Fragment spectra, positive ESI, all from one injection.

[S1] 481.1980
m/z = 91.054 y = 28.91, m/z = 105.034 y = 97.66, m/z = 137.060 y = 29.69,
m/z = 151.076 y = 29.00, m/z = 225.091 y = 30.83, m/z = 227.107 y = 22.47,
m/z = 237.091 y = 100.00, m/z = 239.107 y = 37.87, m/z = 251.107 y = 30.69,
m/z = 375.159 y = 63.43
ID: Ion C31H29O5+, likely [M+H]+ of C31H28O5; structure open. tR 281 s.
Peak assignments: 375.159: C24H23O4+; 251.107: C17H15O2+; 239.107: C16H15O2+; 237.091: C16H13O2+; 227.107: C15H15O2+; 225.091: C15H13O2+; 151.076: C9H11O2+; 137.060: C8H9O2+; 105.034: C7H5O+; 91.054: C7H7+

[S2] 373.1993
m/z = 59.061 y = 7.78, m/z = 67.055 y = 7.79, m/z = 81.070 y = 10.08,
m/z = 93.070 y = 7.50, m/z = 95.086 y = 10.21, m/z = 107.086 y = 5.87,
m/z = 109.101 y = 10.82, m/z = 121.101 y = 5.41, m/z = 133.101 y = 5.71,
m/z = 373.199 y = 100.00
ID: Ion C20H30NaO5+, likely [M+Na]+ of C20H30O5; structure open. This ion alone may not settle the call. tR 284 s.
Peak assignments: 373.199: C20H30NaO5+ (precursor); 133.101: C10H13+; 121.101: C9H13+; 109.101: C8H13+; 107.086: C8H11+; 95.086: C7H11+; 93.070: C7H9+; 81.070: C6H9+; 67.055: C5H7+

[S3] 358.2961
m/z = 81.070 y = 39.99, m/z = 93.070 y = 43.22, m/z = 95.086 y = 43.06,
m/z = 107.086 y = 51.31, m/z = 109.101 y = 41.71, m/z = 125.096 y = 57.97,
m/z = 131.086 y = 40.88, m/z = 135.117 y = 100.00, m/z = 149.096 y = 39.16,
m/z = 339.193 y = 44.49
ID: Best ion formula, uncertain: C20H40NO4+. A better scan would help confirm this. tR 291 s.
Peak assignments: 149.096: C10H13O+; 135.117: C10H15+; 131.086: C10H11+; 125.096: C8H13O+; 109.101: C8H13+; 107.086: C8H11+; 95.086: C7H11+; 93.070: C7H9+; 81.070: C6H9+

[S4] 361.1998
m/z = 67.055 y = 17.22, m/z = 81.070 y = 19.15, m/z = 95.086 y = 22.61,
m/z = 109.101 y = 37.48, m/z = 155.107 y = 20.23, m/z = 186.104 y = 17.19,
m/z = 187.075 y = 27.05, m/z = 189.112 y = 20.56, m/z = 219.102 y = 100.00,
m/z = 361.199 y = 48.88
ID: Ion C21H29O5+, likely [M+H]+ of C21H28O5; structure open. tR 293 s.
Peak assignments: 361.199: C21H29O5+ (precursor); 219.102: C13H15O3+; 189.112: C9H17O4+; 187.075: C12H11O2+; 186.104: C13H14O+•; 155.107: C9H15O2+; 109.101: C8H13+; 95.086: C7H11+; 81.070: C6H9+; 67.055: C5H7+
Ranked candidates for C21H28O5 [M+H]+: COC(=O)c1cc2c(cc1OC)C1(C)CCCC(C)(C(=O)OC)C1CC2 (0.26); COC(=O)C1(C)CCCC2(C)c3cc(OCCC(=O)O)ccc3CCC12 (0.05); COC(=O)C1(C)CCCC2(C)c3cc(OC)c(OC(C)=O)cc3CCC12 (0.04); other (0.65)

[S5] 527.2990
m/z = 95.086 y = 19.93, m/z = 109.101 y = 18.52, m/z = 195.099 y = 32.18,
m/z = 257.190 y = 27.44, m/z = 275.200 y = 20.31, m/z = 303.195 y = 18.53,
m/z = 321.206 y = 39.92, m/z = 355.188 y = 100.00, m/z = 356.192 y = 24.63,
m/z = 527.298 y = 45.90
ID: Fragments with one fitting formula: 109.101 C8H13+, 95.086 C7H11+. tR 293 s.

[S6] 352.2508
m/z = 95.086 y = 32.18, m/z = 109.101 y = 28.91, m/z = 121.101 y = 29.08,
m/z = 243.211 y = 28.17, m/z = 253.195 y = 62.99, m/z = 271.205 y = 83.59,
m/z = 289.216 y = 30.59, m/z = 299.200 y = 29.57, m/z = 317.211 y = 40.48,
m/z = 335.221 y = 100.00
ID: Fragments with one fitting formula: 121.101 C9H13+, 109.101 C8H13+, 95.086 C7H11+. tR 298 s.

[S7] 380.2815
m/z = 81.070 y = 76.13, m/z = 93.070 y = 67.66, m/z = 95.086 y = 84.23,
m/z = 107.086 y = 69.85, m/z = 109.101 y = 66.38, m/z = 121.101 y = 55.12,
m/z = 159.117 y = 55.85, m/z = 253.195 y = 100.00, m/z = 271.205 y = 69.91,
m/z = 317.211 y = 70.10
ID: Best ion formula, uncertain: C22H38NO4+. This ion alone may not settle the call. tR 298 s.
Peak assignments: 317.211: C20H29O3+ (loss of C2H9NO); 271.205: C19H27O+; 253.195: C19H25+; 159.117: C12H15+; 121.101: C9H13+; 109.101: C8H13+; 107.086: C8H11+; 95.086: C7H11+; 93.070: C7H9+; 81.070: C6H9+

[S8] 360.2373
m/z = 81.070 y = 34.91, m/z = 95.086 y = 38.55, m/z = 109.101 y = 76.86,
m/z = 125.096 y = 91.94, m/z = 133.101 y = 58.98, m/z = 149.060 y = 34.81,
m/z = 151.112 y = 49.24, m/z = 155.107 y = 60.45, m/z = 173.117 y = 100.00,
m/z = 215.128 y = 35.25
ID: Best ion formula, uncertain: C18H34NO6+. tR 299 s.
Peak assignments: 215.128: C11H19O4+; 173.117: C9H17O3+; 155.107: C9H15O2+; 151.112: C10H15O+; 149.060: C9H9O2+; 133.101: C10H13+; 125.096: C8H13O+; 109.101: C8H13+; 95.086: C7H11+; 81.070: C6H9+

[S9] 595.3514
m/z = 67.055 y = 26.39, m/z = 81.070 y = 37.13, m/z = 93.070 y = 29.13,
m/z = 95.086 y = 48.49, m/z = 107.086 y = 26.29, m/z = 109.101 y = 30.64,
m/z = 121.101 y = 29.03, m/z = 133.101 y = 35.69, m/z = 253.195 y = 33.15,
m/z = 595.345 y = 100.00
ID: Fragments with one fitting formula: 133.101 C10H13+, 121.101 C9H13+, 109.101 C8H13+, 107.086 C8H11+, 95.086 C7H11+, 93.070 C7H9+, 81.070 C6H9+, 67.055 C5H7+. tR 301 s.

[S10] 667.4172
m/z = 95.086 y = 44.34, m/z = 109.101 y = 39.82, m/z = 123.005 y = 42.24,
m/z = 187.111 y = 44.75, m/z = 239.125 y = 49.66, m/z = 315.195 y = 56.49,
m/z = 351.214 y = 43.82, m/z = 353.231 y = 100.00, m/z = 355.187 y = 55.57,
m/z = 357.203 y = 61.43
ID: Fragments with one fitting formula: 109.101 C8H13+, 95.086 C7H11+. Ranked ion formulas (unconfirmed): C38H60NaO8+, score 0.24. tR 304 s.

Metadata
Organism or sample type: Mus musculus
Instrument: Q Exactive
Preparation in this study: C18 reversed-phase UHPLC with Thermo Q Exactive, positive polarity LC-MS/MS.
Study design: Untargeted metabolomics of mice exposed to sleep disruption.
Strain: C57BL/6N
Method: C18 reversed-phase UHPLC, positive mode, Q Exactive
Treatment: sleep disruption (group not specified)
Dataset: ONR MouseStudy
